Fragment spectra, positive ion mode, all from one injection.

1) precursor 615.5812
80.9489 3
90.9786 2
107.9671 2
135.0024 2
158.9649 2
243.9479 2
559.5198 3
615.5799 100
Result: The ion is C38H76N2NaO2+. Another ion of the same compound would help confirm this. RT 11.9 min.

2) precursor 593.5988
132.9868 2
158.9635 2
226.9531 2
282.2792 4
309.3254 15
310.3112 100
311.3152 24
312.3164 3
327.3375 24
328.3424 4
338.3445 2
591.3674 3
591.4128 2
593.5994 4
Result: Ion formula probably C38H77N2O2+. The call may need more than this one scan. RT 12.0 min.
Structure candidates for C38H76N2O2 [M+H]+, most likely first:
  CCCCCCCCCCCCCCCCCC(=O)NCCNC(=O)CCCCCCCCCCCCCCCCC 52%
  N-(2-aminoethyl)-N-octadecanoyloctadecanamide, CCCCCCCCCCCCCCCCCC(=O)N(CCN)C(=O)CCCCCCCCCCCCCCCCC 3%
  something else 45%

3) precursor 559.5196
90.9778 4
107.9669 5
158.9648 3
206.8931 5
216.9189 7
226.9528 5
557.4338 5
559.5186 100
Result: Reads as inorganic or metal-containing ion. This scan alone may not settle the call. RT 12.0 min.

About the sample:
Organism or sample type: Acinonyx jubatus
Acquired on: maXis
Material: feces
Treatment: diet transition phase 3
Extract: 50% methanol
Method: C18 UHPLC, maXis Q-TOF, positive mode
Dataset: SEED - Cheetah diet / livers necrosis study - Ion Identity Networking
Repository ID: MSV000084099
